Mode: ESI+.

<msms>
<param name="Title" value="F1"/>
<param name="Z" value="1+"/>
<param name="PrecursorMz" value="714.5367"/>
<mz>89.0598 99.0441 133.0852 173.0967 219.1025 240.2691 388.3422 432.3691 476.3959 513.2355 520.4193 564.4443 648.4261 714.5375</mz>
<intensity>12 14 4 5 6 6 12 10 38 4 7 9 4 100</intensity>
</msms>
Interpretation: Low-mass fragments fit 99.0441 C5H7O2+, 89.0598 C4H9O2+. Retention time: 8.6 min.

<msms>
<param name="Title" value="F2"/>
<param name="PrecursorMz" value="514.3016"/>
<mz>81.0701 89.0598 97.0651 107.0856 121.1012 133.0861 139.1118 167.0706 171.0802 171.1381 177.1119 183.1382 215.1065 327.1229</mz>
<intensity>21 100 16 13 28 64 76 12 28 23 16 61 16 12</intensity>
<label>"C6H9+" "C4H9O2+" "C6H9O+" "C8H11+" "C9H13+" "C6H13O3+" "C9H15O+" "C9H11O3+" "C12H11O+" "C10H19O2+" "C8H17O4+" "C11H19O2+" "C14H15O2+" ""</label>
</msms>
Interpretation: Ion formula probably C26H44NO9+. Retention time: 8.2 min.

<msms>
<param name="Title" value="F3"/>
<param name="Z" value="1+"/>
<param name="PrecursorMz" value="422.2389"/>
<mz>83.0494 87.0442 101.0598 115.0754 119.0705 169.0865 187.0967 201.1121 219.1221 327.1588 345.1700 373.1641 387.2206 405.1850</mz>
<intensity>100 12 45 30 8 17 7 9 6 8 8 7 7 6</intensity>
<label>"C5H7O+" "C4H7O2+" "C5H9O2+" "C6H11O2+" "C5H11O3+" "C9H13O3+" "C9H15O4+" "C10H17O4+" "C10H19O5+" "" "" "" "" ""</label>
</msms>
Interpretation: Ion C19H36NO9+, likely [M+NH4]+ of C19H32O9; structure open. Retention time: 8.9 min.

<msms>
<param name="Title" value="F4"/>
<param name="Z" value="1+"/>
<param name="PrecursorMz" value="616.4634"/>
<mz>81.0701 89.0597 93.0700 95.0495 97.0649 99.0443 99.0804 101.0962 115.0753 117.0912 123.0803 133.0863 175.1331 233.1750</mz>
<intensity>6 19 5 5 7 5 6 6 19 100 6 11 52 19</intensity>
<label>"C6H9+" "C4H9O2+" "C7H9+" "C6H7O+" "C6H9O+" "C5H7O2+" "C6H11O+" "C6H13O+" "C6H11O2+" "C6H13O2+" "C8H11O+" "C6H13O3+" "C9H19O3+" "C12H25O4+"</label>
</msms>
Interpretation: [M+NH4]+ of C30H62O11; probably PPG (10), CC(O)COC(C)COC(C)COC(C)COC(C)COC(C)COC(C)COC(C)COC(C)COC(C)CO or a near isomer. Retention time: 9.0 min.
Structure candidates for C30H62O11 [M+NH4]+, most likely first: PPG (10), CC(O)COC(C)COC(C)COC(C)COC(C)COC(C)COC(C)COC(C)COC(C)COC(C)CO: 0.45 | CC(O)COC(C)COC(C)COC(C)COC(C)COCC(C)OCC(C)OCC(C)OCC(C)OCC(C)O: 0.05 | not listed: 0.50

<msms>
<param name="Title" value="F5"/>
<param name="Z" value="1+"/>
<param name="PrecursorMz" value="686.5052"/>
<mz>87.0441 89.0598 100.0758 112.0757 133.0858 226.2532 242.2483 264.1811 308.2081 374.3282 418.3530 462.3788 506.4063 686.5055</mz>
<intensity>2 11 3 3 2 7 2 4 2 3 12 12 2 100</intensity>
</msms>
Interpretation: Candidate ion formulas, none certain: C34H72NO12+, score 0.71. If C34H72NO12+: fragment formulas: 506.4063 C27H56NO7+, 462.3788 C25H52NO6+, 418.3530 C23H48NO5+, 308.2081 C14H30NO6+, 264.1811 C12H26NO5+, 242.2483 C15H32NO+, 226.2532 C15H32N+, 133.0858 C6H13O3+, 112.0757 C6H10NO+, 100.0758 C5H10NO+, 89.0598 C4H9O2+, 87.0441 C4H7O2+. Retention time: 8.6 min.

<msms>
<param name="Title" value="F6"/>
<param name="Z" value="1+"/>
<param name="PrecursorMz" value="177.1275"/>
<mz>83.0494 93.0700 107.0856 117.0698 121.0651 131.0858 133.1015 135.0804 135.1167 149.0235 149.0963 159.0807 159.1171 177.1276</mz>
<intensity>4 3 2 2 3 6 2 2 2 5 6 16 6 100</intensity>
<label>"C5H7O+ loss of C7H10" "C7H9+ loss of C5H8O" "C8H11+ loss of C4H6O" "C9H9+ loss of C3H8O" "C8H9O+ loss of C4H8" "C10H11+ loss of C2H6O" "C10H13+ loss of C2H4O" "C9H11O+ loss of C3H6" "C10H15+ loss of C2H2O" "" "C10H13O+ loss of C2H4" "" "C12H15+ loss of H2O" "C12H17O+ precursor"</label>
</msms>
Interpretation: The ion is C12H17O+. Retention time: 7.8 min.

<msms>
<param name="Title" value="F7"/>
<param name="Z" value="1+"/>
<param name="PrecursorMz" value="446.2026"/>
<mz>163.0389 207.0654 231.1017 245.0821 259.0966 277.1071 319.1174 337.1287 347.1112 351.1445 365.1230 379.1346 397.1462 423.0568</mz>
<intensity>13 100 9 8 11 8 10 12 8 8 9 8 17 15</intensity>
<label>"C9H7O3+" "C11H11O4+" "C14H15O3+" "C14H13O4+" "" "" "C17H19O6+ loss of C3H13NO4" "C17H21O7+ loss of C3H11NO3" "" "C18H23O7+ loss of C2H9NO3" "C18H21O8+ loss of C2H11NO2" "" "" ""</label>
</msms>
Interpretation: Ion formula probably C20H32NO10+. Retention time: 8.0 min.

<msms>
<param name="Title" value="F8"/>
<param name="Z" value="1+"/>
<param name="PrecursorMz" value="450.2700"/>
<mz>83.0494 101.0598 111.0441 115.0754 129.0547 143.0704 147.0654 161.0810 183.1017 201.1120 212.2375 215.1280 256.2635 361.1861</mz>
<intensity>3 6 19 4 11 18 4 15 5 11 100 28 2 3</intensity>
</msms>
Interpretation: Candidate ion formulas, none certain: C21H40NO9+, score 0.88. If right, neutral C21H36O9, [M+NH4]+. If C21H40NO9+: fragments: 215.1280 C11H19O4+, 212.2375 C14H30N+, 201.1120 C10H17O4+, 183.1017 C10H15O3+, 161.0810 C7H13O4+, 147.0654 C6H11O4+, 143.0704 C7H11O3+, 129.0547 C6H9O3+, 115.0754 C6H11O2+, 111.0441 C6H7O2+, 101.0598 C5H9O2+. Retention time: 8.6 min.

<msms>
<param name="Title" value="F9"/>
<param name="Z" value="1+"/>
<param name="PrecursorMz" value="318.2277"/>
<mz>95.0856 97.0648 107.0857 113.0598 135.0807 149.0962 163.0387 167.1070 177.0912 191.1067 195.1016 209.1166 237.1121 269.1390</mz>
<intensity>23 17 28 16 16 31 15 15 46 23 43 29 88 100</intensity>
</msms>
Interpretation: Low-mass fragments fit 113.0598 C6H9O2+, 107.0857 C8H11+, 97.0648 C6H9O+, 95.0856 C7H11+. Retention time: 9.1 min.

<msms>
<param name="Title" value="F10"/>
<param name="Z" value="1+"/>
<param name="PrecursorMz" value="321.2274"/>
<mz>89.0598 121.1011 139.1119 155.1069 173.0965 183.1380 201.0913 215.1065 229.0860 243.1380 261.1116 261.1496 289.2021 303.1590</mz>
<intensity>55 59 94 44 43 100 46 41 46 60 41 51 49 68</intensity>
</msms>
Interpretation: Ion C16H33O6+, likely [M+H]+ of C16H32O6; structure open. Retention time: 7.9 min.

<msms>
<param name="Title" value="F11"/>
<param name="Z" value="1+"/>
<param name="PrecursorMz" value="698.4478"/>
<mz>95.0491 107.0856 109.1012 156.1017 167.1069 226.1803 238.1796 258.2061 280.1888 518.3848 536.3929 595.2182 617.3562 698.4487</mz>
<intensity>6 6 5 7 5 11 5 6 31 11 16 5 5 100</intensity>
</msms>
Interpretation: Neutral losses: C6H12O6 to 518.3848. Low-mass fragments fit 167.1069 C10H15O2+, 156.1017 C8H14NO2+, 109.1012 C8H13+, 107.0856 C8H11+, 95.0491 C6H7O+. Retention time: 8.9 min.

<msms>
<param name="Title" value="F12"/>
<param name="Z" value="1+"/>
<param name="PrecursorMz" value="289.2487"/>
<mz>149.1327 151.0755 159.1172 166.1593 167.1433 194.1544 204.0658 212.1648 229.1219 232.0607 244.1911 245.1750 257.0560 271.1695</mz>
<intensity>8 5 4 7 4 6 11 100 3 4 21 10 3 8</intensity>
<label>"C11H17+ loss of C4H16N2O3" "C9H11O2+ loss of C6H22N2O" "" "" "" "C12H20NO+ loss of C3H13NO2" "" "C12H22NO2+ loss of C3H11NO" "" "" "C13H26NO3+ loss of C2H7N" "" "" ""</label>
</msms>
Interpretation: Ion formula probably C15H33N2O3+. Retention time: 8.2 min.

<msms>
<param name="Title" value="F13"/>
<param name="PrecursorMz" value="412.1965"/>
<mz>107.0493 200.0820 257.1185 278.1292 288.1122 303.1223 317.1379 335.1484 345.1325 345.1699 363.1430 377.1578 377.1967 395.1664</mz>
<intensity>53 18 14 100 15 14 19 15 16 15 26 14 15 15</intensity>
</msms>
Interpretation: Ion C20H30NO8+, likely [M+NH4]+ of C20H26O8; structure open. Retention time: 7.8 min.

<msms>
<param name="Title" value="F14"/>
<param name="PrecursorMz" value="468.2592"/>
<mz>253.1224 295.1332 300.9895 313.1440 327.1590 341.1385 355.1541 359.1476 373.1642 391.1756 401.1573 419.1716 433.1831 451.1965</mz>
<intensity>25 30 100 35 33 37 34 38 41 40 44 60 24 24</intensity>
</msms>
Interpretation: Ion formula probably C24H38NO8+. Some main peaks are unassigned, so the spectrum may be mixed. Retention time: 8.0 min.

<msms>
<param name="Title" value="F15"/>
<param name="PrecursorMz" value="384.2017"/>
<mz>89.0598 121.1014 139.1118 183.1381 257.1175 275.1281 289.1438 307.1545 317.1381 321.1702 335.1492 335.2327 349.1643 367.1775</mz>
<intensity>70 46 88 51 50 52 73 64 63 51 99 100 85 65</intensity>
<label>"C4H9O2+" "C9H13+" "C9H15O+" "C11H19O2+" "C16H17O3+ loss of C3H13NO4" "C16H19O4+ loss of C3H11NO3" "C17H21O4+ loss of C2H9NO3" "C17H23O5+ loss of C2H7NO2" "C18H21O5+ loss of CH9NO2" "C18H25O5+ loss of CH5NO2" "C18H23O6+ loss of CH7NO" "" "C19H25O6+ loss of H2O + NH3" ""</label>
</msms>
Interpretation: Ion formula probably C19H30NO7+. Retention time: 8.0 min.

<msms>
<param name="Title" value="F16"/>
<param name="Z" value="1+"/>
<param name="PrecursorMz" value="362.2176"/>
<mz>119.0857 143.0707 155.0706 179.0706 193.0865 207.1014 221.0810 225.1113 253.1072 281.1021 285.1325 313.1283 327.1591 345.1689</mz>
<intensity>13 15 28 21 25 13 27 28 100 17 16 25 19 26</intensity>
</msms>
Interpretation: Ion formula probably C17H32NO7+. This spectrum alone may not be enough to confirm it. Some main peaks are unassigned, so the spectrum may be mixed. Retention time: 8.0 min.

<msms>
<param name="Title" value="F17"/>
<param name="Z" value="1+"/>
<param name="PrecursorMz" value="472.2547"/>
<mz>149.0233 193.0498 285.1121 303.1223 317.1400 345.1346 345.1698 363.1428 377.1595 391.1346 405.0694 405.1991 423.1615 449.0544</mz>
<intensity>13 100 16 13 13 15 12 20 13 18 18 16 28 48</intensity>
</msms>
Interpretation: Unknown. Retention time: 8.5 min.

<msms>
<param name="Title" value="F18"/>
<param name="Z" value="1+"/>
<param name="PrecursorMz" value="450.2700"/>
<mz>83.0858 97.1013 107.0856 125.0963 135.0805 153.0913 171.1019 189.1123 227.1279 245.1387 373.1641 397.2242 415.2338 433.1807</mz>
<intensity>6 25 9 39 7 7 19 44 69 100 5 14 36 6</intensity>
<label>"C6H11+" "C7H13+" "C8H11+" "C8H13O+" "C9H11O+" "C9H13O2+" "C9H15O3+" "C9H17O4+" "C12H19O4+" "C12H21O5+" "" "" "C21H35O8+ loss of H2O + NH3" ""</label>
</msms>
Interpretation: Ion formula probably C21H40NO9+. Retention time: 7.7 min.

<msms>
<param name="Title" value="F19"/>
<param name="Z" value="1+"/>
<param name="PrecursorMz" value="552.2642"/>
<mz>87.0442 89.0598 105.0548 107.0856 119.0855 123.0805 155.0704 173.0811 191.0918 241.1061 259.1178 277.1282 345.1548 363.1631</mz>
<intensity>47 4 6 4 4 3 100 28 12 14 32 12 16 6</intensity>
<label>"C4H7O2+" "" "C4H9O3+" "" "C9H11+" "" "C8H11O3+" "C8H13O4+" "C8H15O5+" "" "C12H19O6+" "C12H21O7+" "C16H25O8+" ""</label>
</msms>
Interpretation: Likely CC(O)CC(=O)OC(C)CC(=O)OC(C)CC(=O)OC(C)CC(=O)OC(C)CC(=O)OC(C)CC(=O)O (C24H38O13, [M+NH4]+). Retention time: 8.0 min.
Structure candidates for C24H38O13 [M+NH4]+, most likely first: CC(O)CC(=O)OC(C)CC(=O)OC(C)CC(=O)OC(C)CC(=O)OC(C)CC(=O)OC(C)CC(=O)O: 0.74 | not listed: 0.26

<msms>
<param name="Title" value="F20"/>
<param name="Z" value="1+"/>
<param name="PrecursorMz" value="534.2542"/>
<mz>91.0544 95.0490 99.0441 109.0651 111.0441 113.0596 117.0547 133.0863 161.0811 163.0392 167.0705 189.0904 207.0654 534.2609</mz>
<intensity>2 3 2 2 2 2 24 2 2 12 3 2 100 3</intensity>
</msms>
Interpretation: Candidate ion formulas, none certain: C24H40NO12+, score 0.84. If right, neutral C24H36O12, [M+NH4]+. If C24H40NO12+: main product ions: 207.0654 C11H11O4+, 163.0392 C9H7O3+, 117.0547 C5H9O3+. Retention time: 8.1 min.

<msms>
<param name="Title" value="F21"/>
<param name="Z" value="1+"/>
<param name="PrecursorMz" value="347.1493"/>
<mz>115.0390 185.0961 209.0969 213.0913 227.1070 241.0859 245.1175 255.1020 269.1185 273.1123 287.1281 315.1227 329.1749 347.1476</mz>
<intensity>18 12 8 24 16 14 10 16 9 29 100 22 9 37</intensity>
<label>"C5H7O3+" "C13H13O+ loss of C6H10O5" "C15H13O+ loss of C4H10O5" "C14H13O2+ loss of C5H10O4" "C15H15O2+ loss of C4H8O4" "C15H13O3+ loss of C4H10O3" "C15H17O3+ loss of C4H6O3" "C16H15O3+ loss of C3H8O3" "C17H17O3+ loss of C2H6O3" "C16H17O4+ loss of C3H6O2" "C17H19O4+ loss of C2H4O2" "C18H19O5+ loss of CH4O" "" "C19H23O6+ precursor"</label>
</msms>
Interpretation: Ion formula probably C19H23O6+. Retention time: 8.7 min.

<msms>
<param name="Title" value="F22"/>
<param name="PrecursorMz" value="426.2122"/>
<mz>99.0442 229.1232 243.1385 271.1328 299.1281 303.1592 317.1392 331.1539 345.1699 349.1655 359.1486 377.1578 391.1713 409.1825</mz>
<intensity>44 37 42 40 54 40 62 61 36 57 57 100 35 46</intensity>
<label>"C5H7O2+" "C15H17O2+ loss of C6H15NO6" "C16H19O2+ loss of C5H13NO6" "" "C18H19O4+ loss of C3H13NO4" "C18H23O4+ loss of C3H9NO4" "C18H21O5+ loss of C3H11NO3" "C19H23O5+ loss of C2H9NO3" "C20H25O5+ loss of CH7NO3" "C19H25O6+ loss of C2H7NO2" "C20H23O6+ loss of CH9NO2" "" "" ""</label>
</msms>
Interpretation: Ion C21H32NO8+, likely [M+NH4]+ of C21H28O8; structure open. Retention time: 8.5 min.

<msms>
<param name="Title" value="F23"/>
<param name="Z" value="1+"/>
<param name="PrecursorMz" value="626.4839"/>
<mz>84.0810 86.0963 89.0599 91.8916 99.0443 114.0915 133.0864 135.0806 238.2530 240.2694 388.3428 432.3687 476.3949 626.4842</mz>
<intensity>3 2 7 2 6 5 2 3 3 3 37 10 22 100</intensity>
<label>"" "" "C4H9O2+" "" "C5H7O2+" "" "C6H13O3+" "C9H11O+" "C16H32N+" "C16H34N+" "C22H46NO4+" "C24H50NO5+ loss of C8H18O5" "C26H54NO6+ loss of C6H14O4" "C32H68NO10+ precursor"</label>
</msms>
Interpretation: Ion formula probably C32H68NO10+. This spectrum alone may not be enough to confirm it. Retention time: 8.6 min.

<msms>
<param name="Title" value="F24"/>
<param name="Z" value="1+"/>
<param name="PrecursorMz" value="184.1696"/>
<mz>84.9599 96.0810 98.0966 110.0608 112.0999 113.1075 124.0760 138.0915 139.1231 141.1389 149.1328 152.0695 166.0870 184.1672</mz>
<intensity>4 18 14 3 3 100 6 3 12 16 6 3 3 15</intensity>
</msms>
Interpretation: Ion formula probably C11H22NO+. This spectrum alone may not be enough to confirm it. Some main peaks are unassigned, so the spectrum may be mixed. Retention time: 8.2 min.

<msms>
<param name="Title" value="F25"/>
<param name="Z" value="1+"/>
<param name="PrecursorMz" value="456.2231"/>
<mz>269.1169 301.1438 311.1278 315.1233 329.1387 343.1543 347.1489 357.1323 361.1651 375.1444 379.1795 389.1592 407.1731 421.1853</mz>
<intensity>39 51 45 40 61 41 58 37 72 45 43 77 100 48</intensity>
<label>"" "" "C19H19O4+ loss of C3H15NO5" "" "C19H21O5+ loss of C3H13NO4" "C20H23O5+ loss of C2H11NO4" "C19H23O6+ loss of C3H11NO3" "" "C20H25O6+ loss of C2H9NO3" "C20H23O7+ loss of C2H11NO2" "" "C21H25O7+ loss of CH9NO2" "" "C22H29O8+ loss of H2O + NH3"</label>
</msms>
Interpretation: Ion C22H34NO9+, likely [M+NH4]+ of C22H30O9; structure open. Retention time: 7.8 min.

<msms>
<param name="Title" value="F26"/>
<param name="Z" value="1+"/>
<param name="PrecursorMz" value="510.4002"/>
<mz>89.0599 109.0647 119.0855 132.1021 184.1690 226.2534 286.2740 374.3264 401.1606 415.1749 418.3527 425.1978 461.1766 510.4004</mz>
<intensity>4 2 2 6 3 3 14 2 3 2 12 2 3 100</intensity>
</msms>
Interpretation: Low-mass fragments fit 132.1021 C6H14NO2+, 119.0855 C9H11+, 109.0647 C7H9O+, 89.0599 C4H9O2+. Candidate ion formulas, none certain: C26H56NO8+, score 0.38. Retention time: 8.4 min.

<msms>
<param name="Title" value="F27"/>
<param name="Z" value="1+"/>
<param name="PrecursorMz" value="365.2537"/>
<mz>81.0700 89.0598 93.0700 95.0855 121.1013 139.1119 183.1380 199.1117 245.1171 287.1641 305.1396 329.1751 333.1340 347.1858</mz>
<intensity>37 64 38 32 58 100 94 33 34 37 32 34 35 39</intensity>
<label>"C6H9+" "C4H9O2+" "C7H9+" "C7H11+" "C9H13+" "C9H15O+" "C11H19O2+ loss of C7H18O5" "C14H15O+ loss of C4H22O6" "" "" "" "" "" ""</label>
</msms>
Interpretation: Ion formula probably C18H37O7+. Retention time: 8.0 min.

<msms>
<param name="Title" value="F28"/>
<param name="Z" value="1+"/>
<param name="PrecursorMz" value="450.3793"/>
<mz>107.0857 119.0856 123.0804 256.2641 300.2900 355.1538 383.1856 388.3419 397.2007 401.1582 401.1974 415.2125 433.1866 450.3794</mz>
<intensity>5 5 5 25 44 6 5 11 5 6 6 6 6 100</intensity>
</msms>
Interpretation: Candidate ion formulas, none certain: C24H52NO6+, score 0.90. If C24H52NO6+: main product ions: 388.3419 C22H46NO4+, 300.2900 C18H38NO2+, 256.2641 C16H34NO+, 123.0804 C8H11O+, 119.0856 C9H11+, 107.0857 C8H11+. Retention time: 8.5 min.

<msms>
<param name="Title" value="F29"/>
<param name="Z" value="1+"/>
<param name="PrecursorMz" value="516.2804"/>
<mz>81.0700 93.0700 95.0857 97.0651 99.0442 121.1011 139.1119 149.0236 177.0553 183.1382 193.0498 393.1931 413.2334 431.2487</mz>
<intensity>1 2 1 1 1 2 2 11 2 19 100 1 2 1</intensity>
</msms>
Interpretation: Candidate ion formulas, none certain: C25H42NO10+, score 0.79. If right, neutral C25H38O10, [M+NH4]+. If C25H42NO10+: fragment formulas: 193.0498 C10H9O4+, 183.1382 C11H19O2+, 149.0236 C8H5O3+. Retention time: 8.5 min.

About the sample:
Source given for the study: Ocean Environmental Samples
Mass spectrometer: Q Exactive
Study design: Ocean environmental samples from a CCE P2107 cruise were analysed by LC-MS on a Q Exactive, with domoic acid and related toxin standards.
Method: Q Exactive
Setting: ocean, CCE P2107 cruise
Data set: 220420 CCEP2107JA EnvMetabOrbi
